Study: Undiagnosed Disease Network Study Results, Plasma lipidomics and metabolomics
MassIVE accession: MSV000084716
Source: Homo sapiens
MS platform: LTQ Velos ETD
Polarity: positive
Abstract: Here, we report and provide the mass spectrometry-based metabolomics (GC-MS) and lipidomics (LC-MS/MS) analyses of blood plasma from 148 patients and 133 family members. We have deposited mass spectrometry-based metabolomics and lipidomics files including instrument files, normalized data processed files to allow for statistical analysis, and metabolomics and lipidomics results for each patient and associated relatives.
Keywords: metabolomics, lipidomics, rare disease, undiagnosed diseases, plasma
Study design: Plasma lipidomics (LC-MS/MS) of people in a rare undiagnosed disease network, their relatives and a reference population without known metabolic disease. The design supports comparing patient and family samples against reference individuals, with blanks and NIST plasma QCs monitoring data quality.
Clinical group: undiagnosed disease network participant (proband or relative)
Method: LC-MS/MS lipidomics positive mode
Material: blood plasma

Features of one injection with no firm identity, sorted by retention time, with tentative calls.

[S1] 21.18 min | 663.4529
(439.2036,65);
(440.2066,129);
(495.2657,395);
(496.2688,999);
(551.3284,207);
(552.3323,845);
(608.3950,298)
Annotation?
[M+H]+ of C42H63O4P, probably Tris(2,4-di-tert-butylphenyl)phosphate, CC(C)(C)c1ccc(OP(=O)(Oc2ccc(C(C)(C)C)cc2C(C)(C)C)Oc2ccc(C(C)(C)C)cc2C(C)(C)C)c(C(C)(C)C)c1.

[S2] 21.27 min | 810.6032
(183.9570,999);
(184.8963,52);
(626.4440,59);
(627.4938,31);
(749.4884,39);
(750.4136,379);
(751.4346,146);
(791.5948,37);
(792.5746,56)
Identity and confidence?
Ion formula probably C46H85NO8P+. This scan alone may not settle the call.

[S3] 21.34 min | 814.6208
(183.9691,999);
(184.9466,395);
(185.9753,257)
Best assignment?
Ion formula probably C46H87NO8P+. What was isolated is the M+2 isotope of that ion.
